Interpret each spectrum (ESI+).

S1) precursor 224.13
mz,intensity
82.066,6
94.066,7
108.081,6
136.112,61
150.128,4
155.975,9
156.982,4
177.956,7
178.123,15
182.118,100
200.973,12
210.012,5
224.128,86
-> By mass alone: 136.112 C9H14N+, 108.081 C7H10N+, 94.066 C6H8N+. No formula scored well. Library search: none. Observed at 3.0 min.

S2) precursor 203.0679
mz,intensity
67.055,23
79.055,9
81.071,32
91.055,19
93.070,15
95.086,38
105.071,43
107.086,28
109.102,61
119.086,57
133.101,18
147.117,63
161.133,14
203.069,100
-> By mass alone: 119.086 C9H11+, 107.086 C8H11+, 105.071 C8H9+, 95.086 C7H11+, 93.070 C7H9+, 91.055 C7H7+, 79.055 C6H7+. Possible markers: 91.055 (benzyl or tropylium). No formula scored well. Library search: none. Observed at 3.0 min.

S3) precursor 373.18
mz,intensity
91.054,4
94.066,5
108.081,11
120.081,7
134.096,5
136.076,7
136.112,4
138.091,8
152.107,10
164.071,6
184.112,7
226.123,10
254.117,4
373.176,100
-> By mass alone: 152.107 C9H14NO+, 138.091 C8H12NO+, 136.112 C9H14N+, 136.076 C8H10NO+, 134.096 C9H12N+, 120.081 C8H10N+, 108.081 C7H10N+, 94.066 C6H8N+, 91.054 C7H7+. Possible markers: 136.076 (tyrosine immonium), 120.081 (phenylalanine immonium), 91.054 (benzyl or tropylium). No formula scored well. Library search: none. Observed at 3.0 min.

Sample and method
Organism or sample type: Nigrospora oryzae
Instrument: Q Exactive Plus
Preparation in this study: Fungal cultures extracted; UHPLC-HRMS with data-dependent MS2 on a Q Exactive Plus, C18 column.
Method: UHPLC-HRMS ddMS2 C18 Q Exactive Plus
Data set: environmental fungi dataset 01
MassIVE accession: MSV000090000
